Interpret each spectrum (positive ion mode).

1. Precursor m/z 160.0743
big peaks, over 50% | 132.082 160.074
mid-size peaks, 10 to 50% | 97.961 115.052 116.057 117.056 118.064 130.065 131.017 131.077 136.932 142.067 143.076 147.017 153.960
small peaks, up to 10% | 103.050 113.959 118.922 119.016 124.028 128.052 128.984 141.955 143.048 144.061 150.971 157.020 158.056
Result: Best ion formula, uncertain: C10H10NO+. A better scan would help confirm this. Observed at 0.6 min.

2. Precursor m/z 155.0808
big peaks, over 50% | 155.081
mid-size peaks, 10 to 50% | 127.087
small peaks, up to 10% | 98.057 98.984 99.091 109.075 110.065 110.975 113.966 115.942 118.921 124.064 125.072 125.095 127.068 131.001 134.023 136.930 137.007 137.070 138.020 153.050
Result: Best ion formula, uncertain: C7H11N2O2+. A better scan would help confirm this. Observed at 0.6 min.

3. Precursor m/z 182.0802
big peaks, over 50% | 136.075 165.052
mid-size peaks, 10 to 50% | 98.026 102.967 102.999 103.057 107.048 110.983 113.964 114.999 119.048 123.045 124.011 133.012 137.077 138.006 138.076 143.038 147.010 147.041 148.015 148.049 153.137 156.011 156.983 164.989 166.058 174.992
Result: Best ion formula, uncertain: C9H12NO3+. Some main peaks are unassigned, so the spectrum may be mixed. Observed at 0.4 min.

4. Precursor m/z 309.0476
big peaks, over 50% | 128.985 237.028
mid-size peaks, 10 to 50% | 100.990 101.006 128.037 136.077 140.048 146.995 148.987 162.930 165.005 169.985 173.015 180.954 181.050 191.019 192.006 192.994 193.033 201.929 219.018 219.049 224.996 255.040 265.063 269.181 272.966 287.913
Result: Formula candidates: C7H15N2NaO8P+ 0.57. The first would be C7H15N2O8P as [M+Na]+. Assuming C7H15N2NaO8P+: fragments: 255.040 C6H12N2O7P+, 237.028 C6H10N2O6P+, 219.018 C6H8N2O5P+, 192.006 C5H7NO5P+, 180.954 C3H2O7P+, 173.015 C3H6N2NaO5+, 169.985 C2H5NO6P+, 140.048 C3H11NO3P+. Mass differences fit C6H10O5 to 146.995, C6H12O6 to 128.985. Observed at 0.4 min.

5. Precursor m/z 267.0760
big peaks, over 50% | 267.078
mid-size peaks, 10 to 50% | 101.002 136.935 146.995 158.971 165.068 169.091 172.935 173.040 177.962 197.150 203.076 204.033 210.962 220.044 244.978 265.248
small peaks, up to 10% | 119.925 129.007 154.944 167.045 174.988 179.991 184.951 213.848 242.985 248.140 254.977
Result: Best ion formula, uncertain: C10H16N2NaO3S+. A better scan would help confirm this. Observed at 0.7 min.

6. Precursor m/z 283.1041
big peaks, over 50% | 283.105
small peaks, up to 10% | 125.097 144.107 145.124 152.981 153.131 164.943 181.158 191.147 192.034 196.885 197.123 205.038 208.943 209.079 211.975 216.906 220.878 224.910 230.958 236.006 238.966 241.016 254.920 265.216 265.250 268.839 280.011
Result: The ion is C14H16N2NaO3+. This ion alone may not settle the call. Observed at 2.0 min.

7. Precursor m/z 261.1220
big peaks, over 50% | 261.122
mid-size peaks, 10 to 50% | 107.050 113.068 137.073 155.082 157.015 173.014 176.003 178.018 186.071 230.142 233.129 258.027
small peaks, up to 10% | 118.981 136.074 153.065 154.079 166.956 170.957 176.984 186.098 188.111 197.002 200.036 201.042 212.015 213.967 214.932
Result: The ion is C14H17N2O3+. A better scan would help confirm this. Observed at 1.8 min.

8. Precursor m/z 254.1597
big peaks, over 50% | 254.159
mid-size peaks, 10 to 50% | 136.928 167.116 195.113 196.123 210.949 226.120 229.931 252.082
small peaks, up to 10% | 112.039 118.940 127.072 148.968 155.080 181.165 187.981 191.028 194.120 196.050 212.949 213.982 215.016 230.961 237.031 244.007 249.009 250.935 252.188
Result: Best ion formula, uncertain: C11H20N5O2+. A better scan would help confirm this. Observed at 0.6 min.

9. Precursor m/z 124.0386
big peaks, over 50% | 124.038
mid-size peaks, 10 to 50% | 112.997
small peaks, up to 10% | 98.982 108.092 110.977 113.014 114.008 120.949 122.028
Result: Best ion formula, uncertain: C6H6NO2+. A better scan would help confirm this. Observed at 0.3 min.

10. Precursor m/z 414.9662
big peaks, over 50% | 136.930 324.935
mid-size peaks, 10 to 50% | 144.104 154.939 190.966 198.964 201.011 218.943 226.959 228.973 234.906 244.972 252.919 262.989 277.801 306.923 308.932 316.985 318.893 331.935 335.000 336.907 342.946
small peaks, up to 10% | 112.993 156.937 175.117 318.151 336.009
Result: Mass differences fit HPO3 to 335.000, H3PO4 to 316.985. Observed at 0.3 min.

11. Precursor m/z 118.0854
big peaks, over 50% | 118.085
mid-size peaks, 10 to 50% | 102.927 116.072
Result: The ion is C5H12NO2+. A better scan would help confirm this. Observed at 0.3 min.

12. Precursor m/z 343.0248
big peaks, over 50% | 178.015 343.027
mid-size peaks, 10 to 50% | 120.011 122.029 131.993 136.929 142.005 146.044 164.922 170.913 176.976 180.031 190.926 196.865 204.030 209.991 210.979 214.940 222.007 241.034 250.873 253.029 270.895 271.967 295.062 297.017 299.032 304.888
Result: C12H11N2O8S+; most likely C12H10N2O8S as [M+H]+. No structure assigned. Observed at 0.3 min.

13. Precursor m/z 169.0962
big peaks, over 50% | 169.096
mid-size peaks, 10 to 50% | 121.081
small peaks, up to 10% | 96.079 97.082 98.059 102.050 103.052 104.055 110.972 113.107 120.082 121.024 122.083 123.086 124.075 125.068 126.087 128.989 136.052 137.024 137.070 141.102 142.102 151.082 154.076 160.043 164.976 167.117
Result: Best ion formula, uncertain: C8H13N2O2+. A better scan would help confirm this. Observed at 0.7 min.

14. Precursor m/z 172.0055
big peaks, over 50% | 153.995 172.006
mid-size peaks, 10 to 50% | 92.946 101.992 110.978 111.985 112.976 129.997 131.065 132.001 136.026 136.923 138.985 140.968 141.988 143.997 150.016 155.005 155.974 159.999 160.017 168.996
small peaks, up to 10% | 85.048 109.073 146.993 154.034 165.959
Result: Best ion formula, uncertain: C6H6NO3S+. A better scan would help confirm this. Observed at 1.9 min.

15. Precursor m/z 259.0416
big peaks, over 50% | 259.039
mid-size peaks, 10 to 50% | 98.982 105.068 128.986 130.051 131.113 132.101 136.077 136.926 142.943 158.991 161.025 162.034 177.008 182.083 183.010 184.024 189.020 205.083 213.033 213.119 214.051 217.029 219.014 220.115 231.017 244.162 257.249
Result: Mass differences fit C2H2O to 217.029, CH2O2 to 213.033. Observed at 0.4 min.

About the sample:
Organism or sample type: Streptococcus vestibularis
Instrument: maXis
Preparation in this study: Biofilm ethyl acetate extraction, then acetonitrile/methanol; UHPLC Kinetex C18 with maXis qTOF, positive ESI, m/z 100-2000, data-dependent MS/MS.
Material: biofilm extract
Title: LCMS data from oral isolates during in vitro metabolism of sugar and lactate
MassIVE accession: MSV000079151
